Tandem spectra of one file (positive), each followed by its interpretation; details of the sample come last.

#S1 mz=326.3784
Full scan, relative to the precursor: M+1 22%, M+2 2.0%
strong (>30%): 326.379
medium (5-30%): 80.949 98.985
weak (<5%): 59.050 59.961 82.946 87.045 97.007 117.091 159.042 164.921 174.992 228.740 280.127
Small ions: 117.091 C6H13O2+, 87.045 C4H7O2+, 59.050 C3H7O+. No formula scored well. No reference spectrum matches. Retention time: 71 s. Collision energy 27.5.

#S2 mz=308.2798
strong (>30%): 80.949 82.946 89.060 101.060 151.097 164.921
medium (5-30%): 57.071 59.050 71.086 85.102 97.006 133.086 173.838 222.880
Ion C16H38NO4+, likely [M+NH4]+ of C16H34O4; structure open. Much of the strong signal is not assigned to this ion. The spectrum may be mixed. Retention time: 83 s. Collision energy 27.5.

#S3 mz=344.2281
strong (>30%): 89.060 [C4H9O2+ from *CCOCCO] 133.086 [C6H13O3+ from *CCOCCOCCO] 327.078
medium (5-30%): 73.029 [C3H5O2+] 80.949 87.045 [C4H7O2+] 91.055 [C7H7+] 97.006 97.009 131.070 [C6H11O3+] 149.024 149.118 [C7H17O3+ loss of C7H17NO5] 164.921 177.113 [C8H17O4+ from *CCOCCOCCOCCO]
[M+NH4]+ of C14H30O8, probably heptaethylene glycol, OCCOCCOCCOCCOCCOCCOCCO. Class: Organooxygen compounds. The spectrum may be mixed. Retention time: 69 s. Collision energy 27.5.
Ranked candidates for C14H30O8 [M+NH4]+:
  heptaethylene glycol, OCCOCCOCCOCCOCCOCCOCCO (79%)
  something else (21%)

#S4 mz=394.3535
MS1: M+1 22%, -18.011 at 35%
strong (>30%): 80.949 89.060 97.008 133.086 195.123 [C8H19O5+ loss of C13H29N]
medium (5-30%): 64.911 82.946 95.873 103.038 138.976 177.112 235.120 319.370 346.679
Ion C21H48NO5+, likely [M+NH4]+ of C21H44O5; structure open. Class: Organooxygen compounds. This scan alone may not settle the call. Retention time: 74 s. Collision energy 27.5.
Ranked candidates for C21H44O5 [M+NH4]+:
  2-[2-[2-(2-tridecoxyethoxy)ethoxy]ethoxy]ethanol, CCCCCCCCCCCCCOCCOCCOCCOCCO (12%)
  2-[2-[2-(2-tridecan-7-yloxyethoxy)ethoxy]ethoxy]ethanol, CCCCCCC(CCCCCC)OCCOCCOCCOCCO (6%)
  CCCCCCCCCCCC(C)OCCOCCOCCOCCO (in silico) (4%)
  something else (78%)

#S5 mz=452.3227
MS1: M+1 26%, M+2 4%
strong (>30%): 80.949 89.060 [C4H9O2+] 133.086 [C6H13O3+] 145.123 [C8H17O2+ from *CCOCCOCCCC] 155.071 [C8H11O3+] 163.133 [C8H19O3+ from *OCCOCCOCCCC] 217.107 [C10H17O5+] 317.197
medium (5-30%): 57.071 [C4H9+ from *CCCC] 157.086 [C8H13O3+] 173.081 [C8H13O4+] 239.149 [C10H23O6+] 255.160 261.134
[M+NH4]+ of C22H42O8, probably Bis[2-(2-butoxyethoxy)ethyl] hexandioate, CCCCOCCOCCOC(=O)CCCCC(=O)OCCOCCOCCCC. Retention time: 79 s. Collision energy 27.5.
Ranked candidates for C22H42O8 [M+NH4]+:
  Bis[2-(2-butoxyethoxy)ethyl] hexandioate, CCCCOCCOCCOC(=O)CCCCC(=O)OCCOCCOCCCC (71%)
  something else (29%)

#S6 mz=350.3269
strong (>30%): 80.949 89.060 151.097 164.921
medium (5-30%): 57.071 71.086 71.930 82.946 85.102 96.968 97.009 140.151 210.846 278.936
Ion formula probably C19H44NO4+. This scan alone may not settle the call. Much of the strong signal is not assigned to this ion. The spectrum may be mixed. Retention time: 83 s. Collision energy 27.5.

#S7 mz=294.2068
strong (>30%): 157.050 259.170 [C17H23O2+ loss of H2O + NH3]
medium (5-30%): 57.071 [C4H9+] 80.949 97.006 97.009 101.060 [C5H9O2+ loss of C12H19NO] 161.096 [C11H13O+ loss of C6H15NO2] 164.921 165.055 [C9H9O3+ loss of C8H19N] 203.092 203.107 221.118 [C13H17O3+ loss of C4H11N] 231.174
Ion C17H28NO3+, likely [M+NH4]+ of C17H24O3; structure open. The spectrum may be mixed. Retention time: 78 s. Collision energy 27.5.
Ranked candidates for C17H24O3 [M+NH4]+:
  5-(4-tert-butylphenyl)-3,3-dimethyl-5-oxopentanoic acid, CC(C)(CC(=O)O)CC(=O)c1ccc(C(C)(C)C)cc1 (15%)
  3,5-Di-tert-butyl-4-hydroxycinnamic acid, (E)-, CC(C)(C)c1cc(C=CC(=O)O)cc(C(C)(C)C)c1O (9%)
  something else (76%)

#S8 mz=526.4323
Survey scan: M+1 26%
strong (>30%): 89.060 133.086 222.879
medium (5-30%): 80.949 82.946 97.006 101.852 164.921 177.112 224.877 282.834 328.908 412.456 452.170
The ion is C27H60NO8+. This scan alone may not settle the call. Much of the strong signal is not assigned to this ion. Retention time: 77 s. Collision energy 27.5.

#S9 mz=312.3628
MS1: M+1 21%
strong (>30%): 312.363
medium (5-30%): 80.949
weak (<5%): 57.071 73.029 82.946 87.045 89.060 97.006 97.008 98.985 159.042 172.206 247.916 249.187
Small ions: 172.206 C11H26N+, 89.060 C4H9O2+, 87.045 C4H7O2+, 73.029 C3H5O2+. No formula scored well. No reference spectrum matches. Retention time: 71 s. Collision energy 27.5.

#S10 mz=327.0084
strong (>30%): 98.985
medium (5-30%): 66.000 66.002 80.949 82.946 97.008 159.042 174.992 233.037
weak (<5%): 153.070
Ion formula probably C9H19Cl3O4P+. The spectrum may be mixed. Retention time: 83 s. Collision energy 27.5.

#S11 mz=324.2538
strong (>30%): 80.949 106.087 [C4H12NO2+] 219.175 [C15H23O+ loss of C4H11NO2]
medium (5-30%): 59.050 [C3H7O+] 66.070 66.072 82.946 97.008 101.060 [C5H9O2+] 101.097 [C6H13O+] 115.112 [C7H15O+] 149.024 278.111
weak (<5%): 57.071 [C4H9+]
Tentatively 4-[[bis(2-hydroxyethyl)amino]methyl]-2,6-ditert-butylphenol, CC(C)(C)c1cc(CN(CCO)CCO)cc(C(C)(C)C)c1O (C19H33NO3, [M+H]+). The spectrum may be mixed. Retention time: 74 s. Collision energy 27.5.
Ranked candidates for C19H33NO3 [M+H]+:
  4-[[bis(2-hydroxyethyl)amino]methyl]-2,6-ditert-butylphenol, CC(C)(C)c1cc(CN(CCO)CCO)cc(C(C)(C)C)c1O (63%)
  2-[[bis(2-hydroxyethyl)amino]methyl]-4,6-ditert-butylphenol, CC(C)(C)c1cc(CN(CCO)CCO)c(O)c(C(C)(C)C)c1 (5%)
  something else (32%)

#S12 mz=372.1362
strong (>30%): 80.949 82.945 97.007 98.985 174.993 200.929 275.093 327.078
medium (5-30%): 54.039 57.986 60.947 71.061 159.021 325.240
Losses from the precursor: C2H7N to 327.078. Small ions: 71.061 C3H7N2+. No formula scored well. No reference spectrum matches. The spectrum may be mixed. Retention time: 80 s. Collision energy 27.5.

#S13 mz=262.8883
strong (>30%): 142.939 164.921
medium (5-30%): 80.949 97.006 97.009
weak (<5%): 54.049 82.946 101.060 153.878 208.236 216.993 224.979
Likely inorganic or metal-containing ion. The spectrum may be mixed. Retention time: 76 s. Collision energy 27.5.

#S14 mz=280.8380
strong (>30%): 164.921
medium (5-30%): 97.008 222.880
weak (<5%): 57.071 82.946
Likely inorganic or metal-containing ion. The spectrum may be mixed. Retention time: 77 s. Collision energy 27.5.

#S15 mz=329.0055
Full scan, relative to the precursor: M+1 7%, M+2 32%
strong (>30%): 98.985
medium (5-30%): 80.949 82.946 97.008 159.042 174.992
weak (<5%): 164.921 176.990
Ion formula probably C9H19Cl3O4P+. What was isolated is the M+2 isotope of that ion. Retention time: 82 s. Collision energy 27.5.

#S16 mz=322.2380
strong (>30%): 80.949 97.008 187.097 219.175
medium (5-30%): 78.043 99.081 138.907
Ion formula probably C19H32NO3+. This scan alone may not settle the call. Much of the strong signal is not assigned to this ion. The spectrum may be mixed. Retention time: 78 s. Collision energy 27.5.

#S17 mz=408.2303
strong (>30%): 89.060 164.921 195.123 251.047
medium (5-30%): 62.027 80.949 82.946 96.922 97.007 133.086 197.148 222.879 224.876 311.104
Small ions: 133.086 C6H13O3+, 89.060 C4H9O2+. No formula scored well. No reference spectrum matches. The spectrum may be mixed. Retention time: 78 s. Collision energy 27.5.

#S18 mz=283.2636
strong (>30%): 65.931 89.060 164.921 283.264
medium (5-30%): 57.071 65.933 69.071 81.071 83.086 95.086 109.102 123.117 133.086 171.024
Ion C18H35O2+, likely [M+H]+ of C18H34O2; structure open. The spectrum may be mixed. Retention time: 74 s. Collision energy 27.5.

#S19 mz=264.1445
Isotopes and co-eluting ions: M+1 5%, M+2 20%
strong (>30%): 114.055 [C5H8NO2+ loss of C6H14O4] 132.066 [C5H10NO3+ loss of C6H12O3] 160.097 [C7H14NO3+ loss of C4H8O3]
medium (5-30%): 59.050 [C3H7O+] 70.066 [C4H8N+ loss of C7H14O6] 80.949 89.060 [C4H9O2+ loss of C7H13NO4] 97.007 101.060 [C5H9O2+ loss of C6H13NO4] 107.071 [C4H11O3+ loss of C7H11NO3] 115.076 [C6H11O2+ loss of C5H11NO4] 164.921 172.061 219.175
Ion formula probably C11H22NO6+. Retention time: 69 s. Collision energy 27.5.

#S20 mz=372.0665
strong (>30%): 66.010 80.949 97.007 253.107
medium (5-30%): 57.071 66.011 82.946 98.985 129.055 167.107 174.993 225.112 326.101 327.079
Small ions: 129.055 C6H9O3+. No formula scored well. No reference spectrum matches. The spectrum may be mixed. Retention time: 73 s. Collision energy 27.5.

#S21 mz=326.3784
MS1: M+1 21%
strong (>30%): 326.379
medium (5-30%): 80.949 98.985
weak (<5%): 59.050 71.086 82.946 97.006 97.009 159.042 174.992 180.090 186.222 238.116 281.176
Ion formula probably C22H48N+. This spectrum alone may not be enough to confirm it. Retention time: 82 s. Collision energy 27.5.

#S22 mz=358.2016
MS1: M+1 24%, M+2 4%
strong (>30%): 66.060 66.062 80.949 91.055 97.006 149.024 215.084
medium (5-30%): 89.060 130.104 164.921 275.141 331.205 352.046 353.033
Ion formula probably C21H28NO4+. This scan alone may not settle the call. Much of the strong signal is not assigned to this ion. Retention time: 76 s. Collision energy 27.5.

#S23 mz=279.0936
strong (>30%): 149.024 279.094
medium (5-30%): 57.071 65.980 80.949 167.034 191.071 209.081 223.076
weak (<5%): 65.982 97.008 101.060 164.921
Ion formula probably C18H16OP+. Much of the strong signal is not assigned to this ion. The spectrum may be mixed. Retention time: 80 s. Collision energy 27.5.

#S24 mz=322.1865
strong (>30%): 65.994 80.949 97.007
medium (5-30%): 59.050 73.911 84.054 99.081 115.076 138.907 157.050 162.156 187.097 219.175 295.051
Small ions: 115.076 C6H11O2+, 99.081 C6H11O+. No formula scored well. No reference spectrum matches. The spectrum may be mixed. Retention time: 77 s. Collision energy 27.5.

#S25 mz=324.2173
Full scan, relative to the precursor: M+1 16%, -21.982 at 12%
strong (>30%): 80.949 106.087 149.024 [C8H5O3+ loss of C10H25NO] 219.175 [C15H23O+ loss of C3H7NO3]
medium (5-30%): 57.071 [C4H9+] 59.050 [C3H7O+] 82.946 89.060 97.006 97.008 101.060 [C5H9O2+] 101.097 [C6H13O+] 145.122 [C8H17O2+ loss of C10H13NO2] 222.121
Ion formula probably C18H30NO4+. Retention time: 79 s. Collision energy 27.5.

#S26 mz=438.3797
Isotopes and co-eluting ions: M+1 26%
strong (>30%): 80.949 89.060 97.007 133.086 239.150 [C10H23O6+ loss of C13H29N]
medium (5-30%): 82.946 106.972 138.907 151.096 [C6H15O4+] 177.113 195.124 [C8H19O5+] 205.901 357.698 405.993
Ion C23H52NO6+, likely [M+NH4]+ of C23H48O6; structure open. Class: Organooxygen compounds. Retention time: 75 s. Collision energy 27.5.
Ranked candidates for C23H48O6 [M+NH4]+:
  2-[2-[2-[2-(2-tridecoxyethoxy)ethoxy]ethoxy]ethoxy]ethanol, CCCCCCCCCCCCCOCCOCCOCCOCCOCCO (15%)
  CCCCCCCCCCCC(C)OCCOCCOCCOCCOCCO (in silico) (8%)
  something else (77%)

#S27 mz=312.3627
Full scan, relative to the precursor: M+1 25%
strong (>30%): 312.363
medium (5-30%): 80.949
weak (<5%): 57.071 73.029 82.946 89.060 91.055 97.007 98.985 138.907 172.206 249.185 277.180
Small ions: 172.206 C11H26N+, 91.055 C7H7+, 89.060 C4H9O2+, 73.029 C3H5O2+, 57.071 C4H9+. No formula scored well. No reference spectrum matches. Retention time: 81 s. Collision energy 27.5.

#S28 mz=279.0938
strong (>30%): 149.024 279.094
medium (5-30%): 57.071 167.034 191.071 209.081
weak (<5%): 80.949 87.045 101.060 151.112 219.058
Ion formula probably C18H16OP+. Much of the strong signal is not assigned to this ion. The spectrum may be mixed. Retention time: 69 s. Collision energy 27.5.

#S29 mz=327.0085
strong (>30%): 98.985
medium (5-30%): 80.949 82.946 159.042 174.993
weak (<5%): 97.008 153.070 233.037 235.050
Ion formula probably C9H19Cl3O4P+. The spectrum may be mixed. Retention time: 71 s. Collision energy 27.5.

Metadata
Source: Homo sapiens
Instrument: Thermo Q Exactive Orbitrap
Study design: Time-resolved lipidomics of human TERT-hWA adipocyte spheroids during adipogenic differentiation, sampled at days 0, 6, 12 and 19. Lipids were separated into ACN (polar) and hexane (neutral) phases and analysed by LC-MS/MS.
Material: Adipocyte spheroids
Method: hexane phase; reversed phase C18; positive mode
Extract: hexane phase
Strain: TERT-hWA
Time: day 6
Treatment: adipogenic differentiation cocktail
Dataset: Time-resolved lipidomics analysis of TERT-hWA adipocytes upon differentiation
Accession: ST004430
